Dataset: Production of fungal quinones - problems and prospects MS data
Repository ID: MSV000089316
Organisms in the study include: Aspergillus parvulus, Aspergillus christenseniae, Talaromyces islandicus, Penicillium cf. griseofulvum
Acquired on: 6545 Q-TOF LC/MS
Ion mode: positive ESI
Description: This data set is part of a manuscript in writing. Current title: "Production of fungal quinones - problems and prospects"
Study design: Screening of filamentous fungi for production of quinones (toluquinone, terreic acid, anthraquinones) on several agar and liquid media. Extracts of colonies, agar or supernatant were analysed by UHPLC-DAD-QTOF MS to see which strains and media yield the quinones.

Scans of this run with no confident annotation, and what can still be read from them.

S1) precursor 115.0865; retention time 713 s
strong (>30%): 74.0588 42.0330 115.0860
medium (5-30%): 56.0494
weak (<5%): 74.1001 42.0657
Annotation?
Ion formula probably C5H11N2O+. This scan alone may not settle the call.
Fragment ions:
- 115.0860 C5H11N2O+ precursor
- 74.0588 C3H8NO+ (C2H3N lost)
- 56.0494 C3H6N+ (C2H5NO lost)
- 42.0330 C2H4N+ (C3H7NO lost)

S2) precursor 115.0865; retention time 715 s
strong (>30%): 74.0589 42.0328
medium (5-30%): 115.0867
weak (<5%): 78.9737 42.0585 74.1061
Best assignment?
Ion formula probably C5H11N2O+. This scan alone may not settle the call.
Fragment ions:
- 115.0867 C5H11N2O+ precursor
- 74.0589 C3H8NO+ (C2H3N lost)
- 42.0328 C2H4N+ (C3H7NO lost)

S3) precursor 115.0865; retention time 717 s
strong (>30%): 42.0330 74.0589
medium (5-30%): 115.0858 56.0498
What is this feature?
Ion formula probably C5H11N2O+. This scan alone may not settle the call.
Fragment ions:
- 115.0858 C5H11N2O+ precursor
- 74.0589 C3H8NO+ (C2H3N lost)
- 56.0498 C3H6N+ (C2H5NO lost)
- 42.0330 C2H4N+ (C3H7NO lost)

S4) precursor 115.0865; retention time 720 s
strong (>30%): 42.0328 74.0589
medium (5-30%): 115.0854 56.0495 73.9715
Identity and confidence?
Ion formula probably C5H11N2O+. This scan alone may not settle the call.
Fragment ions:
- 115.0854 C5H11N2O+ precursor
- 74.0589 C3H8NO+ (C2H3N lost)
- 56.0495 C3H6N+ (C2H5NO lost)
- 42.0328 C2H4N+ (C3H7NO lost)

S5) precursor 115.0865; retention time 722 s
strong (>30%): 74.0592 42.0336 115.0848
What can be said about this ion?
Ion formula probably C5H11N2O+. This scan alone may not settle the call.
Fragment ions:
- 74.0592 C3H8NO+ (C2H3N lost)
- 42.0336 C2H4N+ (C3H7NO lost)

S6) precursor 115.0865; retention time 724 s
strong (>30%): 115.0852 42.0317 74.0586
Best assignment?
Ion formula probably C5H11N2O+. This scan alone may not settle the call.

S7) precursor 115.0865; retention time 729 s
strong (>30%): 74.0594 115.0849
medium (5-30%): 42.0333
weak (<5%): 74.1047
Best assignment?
Ion formula probably C5H11N2O+. This scan alone may not settle the call.
Fragment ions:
- 115.0849 C5H11N2O+ precursor
- 74.0594 C3H8NO+ (C2H3N lost)
- 42.0333 C2H4N+ (C3H7NO lost)

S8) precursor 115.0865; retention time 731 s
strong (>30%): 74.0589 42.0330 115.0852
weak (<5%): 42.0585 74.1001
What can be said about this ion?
Ion formula probably C5H11N2O+. This scan alone may not settle the call.
Fragment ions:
- 115.0852 C5H11N2O+ precursor
- 74.0589 C3H8NO+ (C2H3N lost)
- 42.0330 C2H4N+ (C3H7NO lost)

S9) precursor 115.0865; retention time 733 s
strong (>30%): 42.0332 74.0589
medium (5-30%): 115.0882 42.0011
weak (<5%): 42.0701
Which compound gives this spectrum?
Ion formula probably C5H11N2O+.
Fragment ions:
- 74.0589 C3H8NO+ (C2H3N lost)
- 42.0332 C2H4N+ (C3H7NO lost)

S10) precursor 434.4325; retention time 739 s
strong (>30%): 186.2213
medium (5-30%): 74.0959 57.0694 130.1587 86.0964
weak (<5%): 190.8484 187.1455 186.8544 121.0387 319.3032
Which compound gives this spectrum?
Low-mass fragments fit 130.1587 C8H20N+, 86.0964 C5H12N+, 74.0959 C4H12N+, 57.0694 C4H9+. No formula scored well. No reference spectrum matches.

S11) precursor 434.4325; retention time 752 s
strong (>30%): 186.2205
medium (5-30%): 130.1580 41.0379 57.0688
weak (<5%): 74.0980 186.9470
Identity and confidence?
Low-mass fragments fit 130.1580 C8H20N+, 57.0688 C4H9+, 41.0379 C3H5+. No formula scored well. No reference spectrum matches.

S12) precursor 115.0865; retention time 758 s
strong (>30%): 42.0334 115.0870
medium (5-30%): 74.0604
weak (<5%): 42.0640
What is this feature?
Ion formula probably C5H11N2O+. This scan alone may not settle the call.
Fragment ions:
- 115.0870 C5H11N2O+ precursor
- 74.0604 C3H8NO+ (C2H3N lost)
- 42.0334 C2H4N+ (C3H7NO lost)

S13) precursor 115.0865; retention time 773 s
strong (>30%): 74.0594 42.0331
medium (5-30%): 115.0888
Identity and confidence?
Ion formula probably C5H11N2O+. This scan alone may not settle the call.
Fragment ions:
- 74.0594 C3H8NO+ (C2H3N lost)
- 42.0331 C2H4N+ (C3H7NO lost)

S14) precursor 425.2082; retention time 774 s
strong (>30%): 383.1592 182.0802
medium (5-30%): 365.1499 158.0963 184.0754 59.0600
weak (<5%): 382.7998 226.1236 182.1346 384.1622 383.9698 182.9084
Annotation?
Precursor loses C3H6 to 383.1592. Low-mass fragments fit 158.0963 C11H12N+, 59.0600 C2H7N2+. Tentative formulas, best first: C24H29N2O5+ 0.18. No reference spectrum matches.

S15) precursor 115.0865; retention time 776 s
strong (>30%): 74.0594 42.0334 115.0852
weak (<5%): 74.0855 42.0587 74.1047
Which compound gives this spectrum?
Ion formula probably C5H11N2O+. This scan alone may not settle the call.
Fragment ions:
- 115.0852 C5H11N2O+ precursor
- 74.0594 C3H8NO+ (C2H3N lost)
- 42.0334 C2H4N+ (C3H7NO lost)
